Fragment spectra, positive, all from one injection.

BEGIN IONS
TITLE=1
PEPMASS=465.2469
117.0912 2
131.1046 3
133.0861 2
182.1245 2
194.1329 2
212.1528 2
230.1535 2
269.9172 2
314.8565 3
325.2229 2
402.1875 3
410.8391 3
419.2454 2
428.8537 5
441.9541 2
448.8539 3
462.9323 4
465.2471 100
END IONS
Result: Tentative composition C20H42NaO8S+. Another ion of the same compound would help confirm this. Observed at 357 s.

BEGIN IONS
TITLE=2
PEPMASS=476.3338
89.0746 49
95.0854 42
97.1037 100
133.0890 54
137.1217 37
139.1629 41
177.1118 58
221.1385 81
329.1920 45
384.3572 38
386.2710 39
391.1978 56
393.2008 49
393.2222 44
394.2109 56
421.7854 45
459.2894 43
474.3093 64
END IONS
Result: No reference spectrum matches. Formula: undetermined. Observed at 472 s.

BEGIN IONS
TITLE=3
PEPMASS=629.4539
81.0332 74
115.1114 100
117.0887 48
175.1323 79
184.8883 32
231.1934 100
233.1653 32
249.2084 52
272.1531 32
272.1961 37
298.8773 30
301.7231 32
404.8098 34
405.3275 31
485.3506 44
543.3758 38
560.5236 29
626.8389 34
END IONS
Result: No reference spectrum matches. Formula: undetermined. Observed at 530 s.

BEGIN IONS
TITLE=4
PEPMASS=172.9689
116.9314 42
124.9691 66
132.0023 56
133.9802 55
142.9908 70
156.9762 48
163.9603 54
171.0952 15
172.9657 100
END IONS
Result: Likely inorganic or metal-containing ion. This scan alone may not settle the call. Observed at 140 s.

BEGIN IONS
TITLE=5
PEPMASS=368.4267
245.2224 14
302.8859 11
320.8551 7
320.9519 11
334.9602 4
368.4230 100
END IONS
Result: Tentative composition C25H54N+. Observed at 574 s.

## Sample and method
Source: Homo sapiens
Acquired on: maXis
Preparation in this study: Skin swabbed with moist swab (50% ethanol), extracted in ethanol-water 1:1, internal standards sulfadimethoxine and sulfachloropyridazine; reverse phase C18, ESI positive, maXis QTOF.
Clinical group: healthy
Method: C18 reverse phase, ESI positive, maXis
Extract: ethanol-water 1:1
Material: facial skin swab
Study: Shiseido skin samples
